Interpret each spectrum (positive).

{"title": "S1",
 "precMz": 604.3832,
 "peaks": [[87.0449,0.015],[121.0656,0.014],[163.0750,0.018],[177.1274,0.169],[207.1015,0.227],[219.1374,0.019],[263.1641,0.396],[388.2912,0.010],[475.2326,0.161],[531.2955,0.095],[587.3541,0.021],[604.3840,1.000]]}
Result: [M+NH4]+ of C34H50O8, probably Cc1cc(CCC(=O)OCCOCCOCCOC(=O)CCc2cc(C)c(O)c(C(C)(C)C)c2)cc(C(C)(C)C)c1O. (p = 0.81). Observed at 64 s.
Candidates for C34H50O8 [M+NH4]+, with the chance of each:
Cc1cc(CCC(=O)OCCOCCOCCOC(=O)CCc2cc(C)c(O)c(C(C)(C)C)c2)cc(C(C)(C)C)c1O (81%)
Cc1cc(O)c(C(C)(C)C)cc1CCC(=O)OCCOCCOCCOC(=O)CCc1cc(C(C)(C)C)c(O)cc1C (5%)
none of these (14%)
Annotated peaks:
163.0750 = C10H11O2+
177.1274 = C12H17O+ (piece *Cc1cc(C)c(O)c(C(C)(C)C)c1)
207.1015 = C12H15O3+
219.1374 = C14H19O2+ (piece *C(=O)CCc1cc(C)c(O)c(C(C)(C)C)c1)
263.1641 = C16H23O3+ (piece *CCOC(=O)CCc1cc(C)c(O)c(C(C)(C)C)c1)
475.2326 = C26H35O8+ loss of C8H19N
531.2955 = C30H43O8+ loss of C4H11N
587.3541 = C34H51O8+ loss of NH3
604.3840 = precursor

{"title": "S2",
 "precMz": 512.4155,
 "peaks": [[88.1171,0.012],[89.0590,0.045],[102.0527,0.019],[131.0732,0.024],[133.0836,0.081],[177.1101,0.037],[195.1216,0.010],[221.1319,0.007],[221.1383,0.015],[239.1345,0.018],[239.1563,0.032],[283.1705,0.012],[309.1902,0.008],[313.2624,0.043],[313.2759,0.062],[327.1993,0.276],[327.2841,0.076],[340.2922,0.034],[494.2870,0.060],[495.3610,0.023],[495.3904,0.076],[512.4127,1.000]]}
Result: Tentative composition C26H58NO8+. This spectrum alone may not be enough to confirm it. Observed at 86 s.

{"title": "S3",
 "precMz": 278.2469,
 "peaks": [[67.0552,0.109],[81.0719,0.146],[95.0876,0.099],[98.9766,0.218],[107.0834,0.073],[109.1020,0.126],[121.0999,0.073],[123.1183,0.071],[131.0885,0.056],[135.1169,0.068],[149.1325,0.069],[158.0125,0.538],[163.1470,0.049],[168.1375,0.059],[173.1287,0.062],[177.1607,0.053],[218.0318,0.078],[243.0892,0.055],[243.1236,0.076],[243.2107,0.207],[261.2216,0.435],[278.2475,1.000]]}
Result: Tentative composition C18H32NO+. Observed at 106 s.

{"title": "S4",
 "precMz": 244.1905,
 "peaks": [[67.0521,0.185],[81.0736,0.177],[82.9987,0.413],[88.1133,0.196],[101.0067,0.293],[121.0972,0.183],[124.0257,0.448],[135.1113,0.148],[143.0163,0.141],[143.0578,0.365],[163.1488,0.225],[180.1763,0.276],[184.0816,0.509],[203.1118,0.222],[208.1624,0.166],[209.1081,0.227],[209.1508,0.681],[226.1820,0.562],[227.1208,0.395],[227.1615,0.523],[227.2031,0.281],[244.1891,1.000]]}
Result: Ion formula C13H26NO3+; adduct and structure open. This scan alone may not settle the call. Observed at 132 s.

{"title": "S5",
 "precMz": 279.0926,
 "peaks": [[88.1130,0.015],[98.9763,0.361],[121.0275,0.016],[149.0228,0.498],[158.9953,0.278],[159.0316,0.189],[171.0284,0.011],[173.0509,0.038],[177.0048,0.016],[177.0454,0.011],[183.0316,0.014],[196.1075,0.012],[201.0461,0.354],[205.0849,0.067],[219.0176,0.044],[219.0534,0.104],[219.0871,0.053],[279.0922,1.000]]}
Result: Ion formula C18H16OP+; adduct and structure open. Observed at 132 s.

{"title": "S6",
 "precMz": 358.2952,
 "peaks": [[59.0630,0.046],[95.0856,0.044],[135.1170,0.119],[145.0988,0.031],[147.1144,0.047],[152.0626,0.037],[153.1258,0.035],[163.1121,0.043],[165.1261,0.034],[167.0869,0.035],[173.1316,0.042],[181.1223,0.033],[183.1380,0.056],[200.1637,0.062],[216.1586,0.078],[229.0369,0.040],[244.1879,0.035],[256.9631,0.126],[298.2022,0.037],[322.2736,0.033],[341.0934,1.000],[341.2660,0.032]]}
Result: Tentative composition C20H40NO4+. This spectrum alone may not be enough to confirm it. Much of the strong signal is not assigned to this ion. Observed at 133 s.

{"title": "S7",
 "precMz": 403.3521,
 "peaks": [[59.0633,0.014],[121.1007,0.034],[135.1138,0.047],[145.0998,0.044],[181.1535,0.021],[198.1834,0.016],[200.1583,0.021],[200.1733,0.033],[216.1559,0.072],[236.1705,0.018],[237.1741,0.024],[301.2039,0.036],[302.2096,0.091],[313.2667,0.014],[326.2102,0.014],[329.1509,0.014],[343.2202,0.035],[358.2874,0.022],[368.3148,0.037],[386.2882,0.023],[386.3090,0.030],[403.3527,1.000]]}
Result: Precursor loses H2O + NH3 to 368.3148. Fragments with one fitting formula: 121.1007 C9H13+. No formula scored well. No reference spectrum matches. Observed at 133 s.

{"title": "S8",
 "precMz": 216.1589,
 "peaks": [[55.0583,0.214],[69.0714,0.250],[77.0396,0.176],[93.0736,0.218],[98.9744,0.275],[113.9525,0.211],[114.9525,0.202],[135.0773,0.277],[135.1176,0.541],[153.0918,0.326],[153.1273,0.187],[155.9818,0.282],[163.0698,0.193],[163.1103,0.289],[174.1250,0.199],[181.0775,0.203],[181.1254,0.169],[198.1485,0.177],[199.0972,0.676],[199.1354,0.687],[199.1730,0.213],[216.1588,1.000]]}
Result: Ion formula C11H22NO3+; adduct and structure open. Observed at 134 s.

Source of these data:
Sample origin: Homo sapiens
Study design: Glioblastoma stem-like cells (GSC 8-11) were transduced with lentiviral shRNA against ACADM (two hairpins) or a scrambled control to see how lipid levels change when ACADM is knocked down. Each sample was split into four replicates for lipidomics.
Material: cultured cells
Genotype: scrambled shRNA control
Strain: GSC 8-11
Study: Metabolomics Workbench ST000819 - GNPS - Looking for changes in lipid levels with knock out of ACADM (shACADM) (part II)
